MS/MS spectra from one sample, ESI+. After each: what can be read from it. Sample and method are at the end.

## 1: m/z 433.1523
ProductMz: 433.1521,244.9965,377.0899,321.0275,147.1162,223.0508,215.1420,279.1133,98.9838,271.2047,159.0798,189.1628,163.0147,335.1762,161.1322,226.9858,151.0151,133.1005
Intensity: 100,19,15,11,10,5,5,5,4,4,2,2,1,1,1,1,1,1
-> Neutral losses: C4H8 to 377.0899. By mass alone: 161.1322 C12H17+, 147.1162 C11H15+. Elutes at 17.4 min.

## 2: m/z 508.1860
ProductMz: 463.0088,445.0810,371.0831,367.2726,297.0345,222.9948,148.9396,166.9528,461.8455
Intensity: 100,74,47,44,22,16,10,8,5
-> Likely siloxane background ion. This scan alone may not settle the call. Elutes at 17.5 min.

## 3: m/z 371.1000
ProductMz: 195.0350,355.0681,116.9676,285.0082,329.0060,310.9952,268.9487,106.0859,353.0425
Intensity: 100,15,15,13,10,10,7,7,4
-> Likely siloxane background ion. This scan alone may not settle the call. Elutes at 17.6 min.

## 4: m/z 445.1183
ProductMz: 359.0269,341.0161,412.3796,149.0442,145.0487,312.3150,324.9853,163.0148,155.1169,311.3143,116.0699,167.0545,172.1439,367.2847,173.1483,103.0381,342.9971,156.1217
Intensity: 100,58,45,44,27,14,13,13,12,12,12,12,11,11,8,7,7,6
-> Likely siloxane background ion. This scan alone may not settle the call. Elutes at 17.7 min.

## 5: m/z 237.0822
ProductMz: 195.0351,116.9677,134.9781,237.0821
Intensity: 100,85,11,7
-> Reads as calcium adduct ion (CaC8H21O3S+). Elutes at 17.9 min.

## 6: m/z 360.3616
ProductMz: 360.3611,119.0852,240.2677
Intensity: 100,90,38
ann: C25H46N+ (precursor),C9H11+,C16H34N+
-> [M]+ of C25H46N; a weak lead is (4-ethylphenyl)methyl-dimethyl-tetradecylazanium, CCCCCCCCCCCCCC[N+](C)(C)Cc1ccc(CC)cc1 or something close to it. Class: Benzene and substituted derivatives. Elutes at 17.9 min.
Possible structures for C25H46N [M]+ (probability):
(4-ethylphenyl)methyl-dimethyl-tetradecylazanium, CCCCCCCCCCCCCC[N+](C)(C)Cc1ccc(CC)cc1 (0.37)
something else (0.63)

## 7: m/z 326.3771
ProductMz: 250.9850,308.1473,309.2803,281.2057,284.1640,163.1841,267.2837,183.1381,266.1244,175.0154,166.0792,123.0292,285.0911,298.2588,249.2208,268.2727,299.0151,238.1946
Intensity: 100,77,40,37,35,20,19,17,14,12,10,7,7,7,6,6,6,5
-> Best ion formula, uncertain: C22H48N+. Some main peaks are unassigned, so the spectrum may be mixed. Elutes at 18.0 min.

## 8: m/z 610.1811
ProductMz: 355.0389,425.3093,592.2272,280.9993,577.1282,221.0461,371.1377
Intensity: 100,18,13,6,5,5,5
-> Likely siloxane background ion. This scan alone may not settle the call. Elutes at 18.1 min.

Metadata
Species: Mus musculus
Instrument: LTQ Orbitrap Velos
Time: 1 days
Method: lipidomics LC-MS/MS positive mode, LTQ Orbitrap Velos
Material: lung
Dataset: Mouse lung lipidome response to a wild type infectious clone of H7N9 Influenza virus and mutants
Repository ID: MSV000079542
